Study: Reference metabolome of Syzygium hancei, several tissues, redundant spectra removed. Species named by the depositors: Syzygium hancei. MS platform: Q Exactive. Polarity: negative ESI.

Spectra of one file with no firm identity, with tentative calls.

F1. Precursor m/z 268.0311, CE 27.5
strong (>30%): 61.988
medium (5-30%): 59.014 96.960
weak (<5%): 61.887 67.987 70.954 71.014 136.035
Ranked ion formulas (unconfirmed): C7H10NO10- (57% of fragment height). Under C7H10NO10-: fragment formulas: 71.014 C3H3O2-, 59.014 C2H3O2-.

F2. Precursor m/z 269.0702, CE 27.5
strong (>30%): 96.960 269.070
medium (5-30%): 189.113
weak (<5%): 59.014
C9H17O7S-; most likely C9H18O7S as [M-H]-. No structure assigned. (p = 0.87).
Annotated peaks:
m/z 269.070 precursor
m/z 189.113 C9H17O4- (SO3 lost)
m/z 96.960 HO4S-

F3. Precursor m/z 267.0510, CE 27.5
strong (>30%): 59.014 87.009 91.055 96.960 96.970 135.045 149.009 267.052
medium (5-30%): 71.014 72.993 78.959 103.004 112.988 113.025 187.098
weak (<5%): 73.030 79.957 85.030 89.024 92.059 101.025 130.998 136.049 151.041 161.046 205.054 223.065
C12H11O7-; most likely C12H12O7 as [M-H]-. No structure assigned. (p = 0.98).
Chance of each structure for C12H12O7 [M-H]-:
2,3-dihydroxy-4-oxo-4-(2-phenylacetyl)oxybutanoic acid, O=C(Cc1ccccc1)OC(=O)C(O)C(O)C(=O)O 0.18
O=C(Cc1ccccc1)OC(C(=O)O)C(O)C(=O)O (in silico) 0.05
other 0.77
Annotated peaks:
m/z 267.052 precursor
m/z 149.009 C4H5O6-
m/z 135.045 C8H7O2-
m/z 113.025 C5H5O3-
m/z 112.988 C4HO4-
m/z 103.004 C3H3O4-
m/z 101.025 C4H5O3-
m/z 91.055 C7H7-
m/z 87.009 C3H3O3-
m/z 72.993 C2HO3-
m/z 71.014 C3H3O2-
m/z 59.014 C2H3O2-
